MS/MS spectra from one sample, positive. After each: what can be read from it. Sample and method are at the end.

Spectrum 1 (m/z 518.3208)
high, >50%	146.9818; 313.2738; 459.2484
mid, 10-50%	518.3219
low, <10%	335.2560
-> Losses from the precursor: C3H9N to 459.2484. Tentatively the lipid LPC 16:0 (C24H50NO7P, [M+Na]+). Confidence 0.64. Observed at 436 s.

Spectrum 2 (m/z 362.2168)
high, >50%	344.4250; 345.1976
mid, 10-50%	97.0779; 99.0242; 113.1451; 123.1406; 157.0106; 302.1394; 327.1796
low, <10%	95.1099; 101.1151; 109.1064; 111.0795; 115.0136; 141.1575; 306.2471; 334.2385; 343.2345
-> Losses from the precursor: H2O + NH3 to 327.1796. Composition C17H32NO7+; not identified further. A better scan would help confirm this. Observed at 439 s.

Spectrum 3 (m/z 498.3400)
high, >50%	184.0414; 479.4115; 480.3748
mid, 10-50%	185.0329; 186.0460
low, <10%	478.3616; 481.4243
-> Tentative composition C27H48NO7+. A better scan would help confirm this. Some main peaks are unassigned, so the spectrum may be mixed. Observed at 439 s.

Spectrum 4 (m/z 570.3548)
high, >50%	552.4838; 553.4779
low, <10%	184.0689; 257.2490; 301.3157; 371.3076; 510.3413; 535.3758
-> Composition C30H53NO7P+; not identified further. A better scan would help confirm this. Some main peaks are unassigned, so the spectrum may be mixed. Observed at 443 s.

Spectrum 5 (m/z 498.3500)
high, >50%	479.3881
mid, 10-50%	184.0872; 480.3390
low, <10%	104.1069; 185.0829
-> Losses from the precursor: H2O to 480.3390. Fragments with one fitting formula: 104.1069 C5H14NO+. No confident formula. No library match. Observed at 452 s.

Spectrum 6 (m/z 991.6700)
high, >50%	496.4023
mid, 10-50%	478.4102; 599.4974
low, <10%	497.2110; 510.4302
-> Tentative composition C48H101N2O14P2+. A better scan would help confirm this. Confidence 0.81. Observed at 452 s.

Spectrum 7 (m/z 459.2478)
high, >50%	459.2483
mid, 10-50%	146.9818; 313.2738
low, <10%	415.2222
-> [M+Na]+ of C21H41O7P; a weak lead is C=COP(=O)(O)OCC(O)COC(=O)CCCCCCCCCCCCCCC or something close to it. Confidence 0.51. Observed at 455 s.
Possible structures for C21H41O7P [M+Na]+ (probability): C=COP(=O)(O)OCC(O)COC(=O)CCCCCCCCCCCCCCC 0.25 | CCCCCCCCCCCCCCCC(=O)OCC(O)COP1(=O)OCCO1 (in silico) 0.10 | none of these 0.65

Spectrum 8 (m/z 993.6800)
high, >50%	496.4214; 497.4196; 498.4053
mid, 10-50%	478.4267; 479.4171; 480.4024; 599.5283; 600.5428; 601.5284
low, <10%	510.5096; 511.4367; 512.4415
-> Tentative composition C48H101N2O14P2+. What was isolated is the M+2 isotope of that ion. Confidence 0.57. Observed at 457 s.

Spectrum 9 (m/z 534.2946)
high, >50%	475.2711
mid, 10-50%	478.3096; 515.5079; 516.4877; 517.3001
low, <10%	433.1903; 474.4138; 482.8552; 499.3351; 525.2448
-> Composition C24H50KNO7P+; not identified further. A better scan would help confirm this. Some main peaks are unassigned, so the spectrum may be mixed. Observed at 461 s.

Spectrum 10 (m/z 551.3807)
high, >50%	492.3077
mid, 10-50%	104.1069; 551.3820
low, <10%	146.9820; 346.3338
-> Losses from the precursor: C3H9N to 492.3077. Fragments with one fitting formula: 104.1069 C5H14NO+. No confident formula. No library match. Observed at 463 s.

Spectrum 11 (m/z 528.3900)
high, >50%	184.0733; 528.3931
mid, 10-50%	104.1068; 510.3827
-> Fragments with one fitting formula: 104.1068 C5H14NO+. Candidate ion formulas, none certain: C28H55N3O4P+, score 0.08. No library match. Observed at 465 s.

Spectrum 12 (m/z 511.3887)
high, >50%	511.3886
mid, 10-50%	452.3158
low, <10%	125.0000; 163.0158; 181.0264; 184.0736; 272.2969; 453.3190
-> Losses from the precursor: C3H9N to 452.3158. Tentative composition C32H51N2O3+. Another ion of the same compound would help confirm this. Confidence 0.57. Observed at 466 s.

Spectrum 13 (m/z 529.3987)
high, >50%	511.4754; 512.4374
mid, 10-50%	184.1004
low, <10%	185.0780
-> Tentative composition C32H53N2O4+. A better scan would help confirm this. Some main peaks are unassigned, so the spectrum may be mixed. Observed at 472 s.

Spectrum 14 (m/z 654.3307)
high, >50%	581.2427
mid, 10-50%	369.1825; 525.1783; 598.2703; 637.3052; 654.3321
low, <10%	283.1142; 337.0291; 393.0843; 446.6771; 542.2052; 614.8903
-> Losses from the precursor: NH3 to 637.3052, C4H8 to 598.2703. Fragments: 637.3052 C33H51O8P2+, 598.2703 C29H46NO8P2+, 581.2427 C29H43O8P2+, 525.1783 C25H35O8P2+. Tentative composition C33H54NO8P2+. Confidence 0.58. Observed at 474 s.

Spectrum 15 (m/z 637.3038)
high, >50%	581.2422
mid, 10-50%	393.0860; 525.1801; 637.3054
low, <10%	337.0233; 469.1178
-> Losses from the precursor: C4H8 to 581.2422. Tentative composition C33H51O8P2+. Another ion of the same compound would help confirm this. Confidence 0.69. Observed at 480 s.

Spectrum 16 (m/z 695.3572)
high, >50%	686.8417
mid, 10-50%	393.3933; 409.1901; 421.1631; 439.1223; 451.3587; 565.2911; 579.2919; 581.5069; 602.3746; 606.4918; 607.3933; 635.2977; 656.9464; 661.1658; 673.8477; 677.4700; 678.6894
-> Tentative composition C35H57N2O8P2+. Another ion of the same compound would help confirm this. Observed at 483 s.

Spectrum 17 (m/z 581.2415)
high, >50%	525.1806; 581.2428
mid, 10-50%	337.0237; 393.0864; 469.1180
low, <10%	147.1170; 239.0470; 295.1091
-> Losses from the precursor: C4H8 to 525.1806. Fragments with one fitting formula: 147.1170 C11H15+. Candidate ion formulas, none certain: C29H43O8P2+, score 0.24. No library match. Observed at 483 s.

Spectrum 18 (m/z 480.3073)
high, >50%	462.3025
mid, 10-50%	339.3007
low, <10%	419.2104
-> Tentative composition C23H47NO7P+. A better scan would help confirm this. Observed at 484 s.

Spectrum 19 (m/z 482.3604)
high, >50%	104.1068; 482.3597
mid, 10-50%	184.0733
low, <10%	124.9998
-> Main product ions: 184.0733 C5H15NO4P+, 124.9998 C2H6O4P+, 104.1068 C5H14NO+. Likely the lipid LPC O-16:0 (C24H52NO6P, [M+H]+). Confidence 0.84. Observed at 494 s.

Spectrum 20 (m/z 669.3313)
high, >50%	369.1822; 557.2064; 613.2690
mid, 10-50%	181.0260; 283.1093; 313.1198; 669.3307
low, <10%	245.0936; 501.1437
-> Losses from the precursor: C4H8 to 613.2690. Candidate ion formulas, none certain: C34H55O9P2+, score 0.19. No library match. Observed at 495 s.

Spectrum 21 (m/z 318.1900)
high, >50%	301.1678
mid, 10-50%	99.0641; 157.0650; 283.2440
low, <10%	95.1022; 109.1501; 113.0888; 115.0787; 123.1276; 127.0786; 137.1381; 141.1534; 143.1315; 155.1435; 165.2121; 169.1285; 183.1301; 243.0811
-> Tentative composition C15H28NO6+. A better scan would help confirm this. Observed at 501 s.

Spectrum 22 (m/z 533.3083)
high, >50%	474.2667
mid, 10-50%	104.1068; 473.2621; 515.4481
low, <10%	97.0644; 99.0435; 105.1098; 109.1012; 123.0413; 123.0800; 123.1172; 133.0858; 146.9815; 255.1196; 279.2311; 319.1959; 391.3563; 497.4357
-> Fragments with one fitting formula: 133.0858 C6H13O3+, 123.1172 C9H15+, 109.1012 C8H13+, 104.1068 C5H14NO+, 97.0644 C6H9O+. No confident formula. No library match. Observed at 503 s.

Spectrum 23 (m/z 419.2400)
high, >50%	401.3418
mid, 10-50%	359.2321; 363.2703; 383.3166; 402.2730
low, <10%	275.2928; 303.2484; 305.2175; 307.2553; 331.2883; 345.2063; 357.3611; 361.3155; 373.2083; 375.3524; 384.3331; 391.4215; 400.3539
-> Tentative composition C22H36NaO6+. A better scan would help confirm this. Observed at 505 s.

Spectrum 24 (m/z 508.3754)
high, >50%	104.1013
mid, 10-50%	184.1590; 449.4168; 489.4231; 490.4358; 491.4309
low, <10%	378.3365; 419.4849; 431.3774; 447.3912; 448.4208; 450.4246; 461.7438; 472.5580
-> Tentative composition C26H55NO6P+. Observed at 508 s.

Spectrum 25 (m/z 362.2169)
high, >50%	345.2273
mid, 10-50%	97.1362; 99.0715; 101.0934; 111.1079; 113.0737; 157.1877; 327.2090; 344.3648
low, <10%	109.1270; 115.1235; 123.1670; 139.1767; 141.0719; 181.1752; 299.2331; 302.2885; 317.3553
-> Composition C17H32NO7+; not identified further. A better scan would help confirm this. Observed at 508 s.

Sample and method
Organism: Homo sapiens
MS platform: LTQ Velos ETD
Study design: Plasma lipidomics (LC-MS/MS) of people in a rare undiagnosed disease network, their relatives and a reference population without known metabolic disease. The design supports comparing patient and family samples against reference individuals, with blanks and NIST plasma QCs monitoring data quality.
Sample: clinical group: reference population, no known metabolic disease; method: LC-MS/MS lipidomics positive mode; material: blood plasma
Title: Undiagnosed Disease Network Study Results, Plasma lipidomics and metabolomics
